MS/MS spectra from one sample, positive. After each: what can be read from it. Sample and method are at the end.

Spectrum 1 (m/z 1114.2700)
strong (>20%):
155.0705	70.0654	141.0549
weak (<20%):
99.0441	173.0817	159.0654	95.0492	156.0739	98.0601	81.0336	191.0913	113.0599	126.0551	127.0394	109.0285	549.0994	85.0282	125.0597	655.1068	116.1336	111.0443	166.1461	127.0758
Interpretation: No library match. No confident formula. By mass alone: 159.0654 C7H11O4+, 155.0705 C8H11O3+, 141.0549 C7H9O3+, 127.0394 C6H7O3+, 126.0551 C6H8NO2+, 113.0599 C6H9O2+, 99.0441 C5H7O2+, 98.0601 C5H8NO+, 95.0492 C6H7O+, 81.0336 C5H5O+, 70.0654 C4H8N+. RT = 5.0 min

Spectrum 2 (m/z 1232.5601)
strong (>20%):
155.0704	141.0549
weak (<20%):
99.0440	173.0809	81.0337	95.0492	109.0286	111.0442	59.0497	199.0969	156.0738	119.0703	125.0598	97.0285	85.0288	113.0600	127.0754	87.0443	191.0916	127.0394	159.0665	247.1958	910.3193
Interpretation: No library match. No confident formula. By mass alone: 155.0704 C8H11O3+, 141.0549 C7H9O3+, 119.0703 C5H11O3+, 111.0442 C6H7O2+, 109.0286 C6H5O2+, 99.0440 C5H7O2+, 95.0492 C6H7O+, 81.0337 C5H5O+, 59.0497 C3H7O+. RT = 5.3 min

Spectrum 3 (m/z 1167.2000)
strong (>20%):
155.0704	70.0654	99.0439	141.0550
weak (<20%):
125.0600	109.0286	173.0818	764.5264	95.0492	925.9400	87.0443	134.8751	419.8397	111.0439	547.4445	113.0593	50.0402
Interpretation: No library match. No confident formula. By mass alone: 155.0704 C8H11O3+, 141.0550 C7H9O3+, 125.0600 C7H9O2+, 111.0439 C6H7O2+, 109.0286 C6H5O2+, 99.0439 C5H7O2+, 95.0492 C6H7O+, 87.0443 C4H7O2+, 70.0654 C4H8N+. RT = 5.1 min

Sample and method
Organism: Homo sapiens
Acquired on: Q Exactive
Preparation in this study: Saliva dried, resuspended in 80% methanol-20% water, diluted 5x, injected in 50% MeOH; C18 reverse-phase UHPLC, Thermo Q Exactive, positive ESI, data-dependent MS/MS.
Time: 19:00 h
Extract: 80% methanol
Material: saliva
Dataset: SEED - Saliva Dataset
